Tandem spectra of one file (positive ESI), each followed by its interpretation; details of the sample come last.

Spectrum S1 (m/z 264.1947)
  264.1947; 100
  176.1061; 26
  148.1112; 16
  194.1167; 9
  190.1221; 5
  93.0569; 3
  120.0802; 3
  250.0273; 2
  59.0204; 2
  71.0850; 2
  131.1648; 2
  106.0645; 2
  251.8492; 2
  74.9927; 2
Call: Likely formula C16H25NO2 ([M+H]+, ion C16H26NO2+). Confidence 0.75. The spectrum may be mixed. Observed at 163 s. Energy setting: 35.
Assigned peaks: 264.1947 C16H26NO2+ precursor; 194.1167 C11H16NO2+ (C5H10 lost); 190.1221 C12H16NO+ (C4H10O lost); 176.1061 C11H14NO+ (C5H12O lost); 148.1112 C10H14N+ (C6H12O2 lost); 120.0802 C8H10N+ (C8H16O2 lost); 106.0645 C7H8N+ (C9H18O2 lost); 93.0569 C6H7N+•; 71.0850 C5H11+ (C11H15NO2 lost)

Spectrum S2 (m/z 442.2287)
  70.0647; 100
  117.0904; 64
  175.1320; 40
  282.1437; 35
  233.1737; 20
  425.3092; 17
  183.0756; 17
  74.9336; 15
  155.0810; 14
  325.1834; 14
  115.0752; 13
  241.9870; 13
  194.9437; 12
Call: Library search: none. No confident formula. The spectrum may be mixed. Observed at 167 s. Energy setting: 35.

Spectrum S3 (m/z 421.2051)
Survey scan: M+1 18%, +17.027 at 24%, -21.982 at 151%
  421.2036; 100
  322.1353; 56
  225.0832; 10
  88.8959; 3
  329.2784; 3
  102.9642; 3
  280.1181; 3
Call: Likely formula C18H30N4O6 ([M+Na]+, ion C18H30N4NaO6+). Another ion of the same compound would help confirm this. Confidence 0.79. Observed at 187 s. Energy setting: 35.
Assigned peaks: 421.2036 C18H30N4NaO6+ precursor; 322.1353 C13H21N3NaO5+ (C5H9NO lost); 225.0832 C8H14N2NaO4+ (C10H16N2O2 lost)

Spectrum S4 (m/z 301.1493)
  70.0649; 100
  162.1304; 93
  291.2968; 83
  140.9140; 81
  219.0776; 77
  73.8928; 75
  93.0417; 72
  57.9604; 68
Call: Best ion formula, uncertain: C12H21N4O5+. Another ion of the same compound would help confirm this. Much of the strong signal is not assigned to this ion. Observed at 193 s. Energy setting: 35.

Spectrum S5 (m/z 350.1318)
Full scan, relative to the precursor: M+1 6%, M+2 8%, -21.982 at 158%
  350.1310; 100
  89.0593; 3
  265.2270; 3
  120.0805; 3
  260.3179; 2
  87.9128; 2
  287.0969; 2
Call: The ion is C14H21N3NaO6+. Another ion of the same compound would help confirm this. Observed at 194 s. Energy setting: 35.

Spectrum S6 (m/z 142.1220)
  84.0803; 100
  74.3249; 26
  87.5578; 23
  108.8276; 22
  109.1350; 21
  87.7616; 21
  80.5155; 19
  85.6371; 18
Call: The ion is C8H16NO+. A better scan would help confirm this. Much of the strong signal is not assigned to this ion. Observed at 214 s. Energy setting: 35.

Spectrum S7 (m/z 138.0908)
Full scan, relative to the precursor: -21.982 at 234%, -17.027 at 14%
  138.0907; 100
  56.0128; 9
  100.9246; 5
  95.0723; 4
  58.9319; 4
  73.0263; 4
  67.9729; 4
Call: Likely formula C8H11NO ([M+H]+, ion C8H12NO+). Observed at 215 s. Energy setting: 35.

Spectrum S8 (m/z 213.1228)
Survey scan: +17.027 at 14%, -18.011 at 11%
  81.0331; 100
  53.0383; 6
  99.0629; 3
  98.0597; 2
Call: Best ion formula, uncertain: C10H17N2O3+. Confidence 0.68. Observed at 215 s. Energy setting: 35.
Assigned peaks: 81.0331 C5H5O+ (C5H12N2O2 lost); 53.0383 C4H5+ (C6H12N2O3 lost)

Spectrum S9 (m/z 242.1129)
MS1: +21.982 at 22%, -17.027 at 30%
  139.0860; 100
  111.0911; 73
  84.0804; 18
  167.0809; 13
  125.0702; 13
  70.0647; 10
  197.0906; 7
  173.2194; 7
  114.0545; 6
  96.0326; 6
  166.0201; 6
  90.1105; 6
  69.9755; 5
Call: Likely formula C10H15N3O4 ([M+H]+, ion C10H16N3O4+). Class: Carboxylic acids and derivatives. Confidence 0.75. Observed at 222 s. Energy setting: 35.
Assigned peaks: 197.0906 C9H13N2O3+ (CH3NO lost); 167.0809 C8H11N2O2+ (C2H5NO2 lost); 139.0860 C7H11N2O+ (C3H5NO3 lost); 125.0702 C6H9N2O+ (C4H7NO3 lost); 114.0545 C5H8NO2+ (C5H8N2O2 lost); 111.0911 C6H11N2+ (C4H5NO4 lost); 84.0804 C5H10N+ (C5H6N2O4 lost); 70.0647 C4H8N+ (C6H8N2O4 lost)

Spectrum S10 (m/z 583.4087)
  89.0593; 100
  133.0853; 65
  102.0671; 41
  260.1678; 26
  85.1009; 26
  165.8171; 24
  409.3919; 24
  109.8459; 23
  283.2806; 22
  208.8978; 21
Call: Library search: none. No confident formula. The spectrum may be mixed. Observed at 232 s. Energy setting: 35.

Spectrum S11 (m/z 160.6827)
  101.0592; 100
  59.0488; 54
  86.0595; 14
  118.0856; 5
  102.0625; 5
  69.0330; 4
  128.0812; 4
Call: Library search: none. No confident formula. The spectrum may be mixed. Observed at 248 s. Energy setting: 35.

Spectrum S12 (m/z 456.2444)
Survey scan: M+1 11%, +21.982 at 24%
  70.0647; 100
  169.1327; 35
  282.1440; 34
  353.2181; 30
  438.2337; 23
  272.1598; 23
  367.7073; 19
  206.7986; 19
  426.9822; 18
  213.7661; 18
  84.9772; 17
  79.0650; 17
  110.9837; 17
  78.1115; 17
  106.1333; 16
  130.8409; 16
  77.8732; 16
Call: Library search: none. No confident formula. Neutral losses: H2O to 438.2337. Observed at 271 s. Energy setting: 35.

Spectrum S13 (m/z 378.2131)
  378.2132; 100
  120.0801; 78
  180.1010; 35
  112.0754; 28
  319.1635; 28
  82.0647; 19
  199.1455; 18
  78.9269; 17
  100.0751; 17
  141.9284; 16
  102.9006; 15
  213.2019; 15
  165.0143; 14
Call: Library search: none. No confident formula. The spectrum may be mixed. Observed at 283 s. Energy setting: 35.

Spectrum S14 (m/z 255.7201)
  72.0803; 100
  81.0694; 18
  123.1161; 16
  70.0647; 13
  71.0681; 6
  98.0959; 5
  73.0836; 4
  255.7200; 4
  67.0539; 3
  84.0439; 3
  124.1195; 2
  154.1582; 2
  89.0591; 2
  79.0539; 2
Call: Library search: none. No confident formula. The spectrum may be mixed. Observed at 287 s. Energy setting: 35.

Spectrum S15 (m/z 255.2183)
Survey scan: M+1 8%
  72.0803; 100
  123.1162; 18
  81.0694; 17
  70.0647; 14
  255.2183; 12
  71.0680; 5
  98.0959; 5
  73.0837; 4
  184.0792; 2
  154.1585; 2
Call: Likely multiply charged ion. Another ion of the same compound would help confirm this. Confidence 0.90. Observed at 288 s. Energy setting: 35.

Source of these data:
Source: Homo sapiens
Instrument: Obitrap ID-X Tribrid
Decomposition stage: Skeletonised
Time: 790 days post-mortem
Clinical group: deceased body donor
Method: HILIC, positive ESI, metabolomics
Material: tibial bone
Dataset: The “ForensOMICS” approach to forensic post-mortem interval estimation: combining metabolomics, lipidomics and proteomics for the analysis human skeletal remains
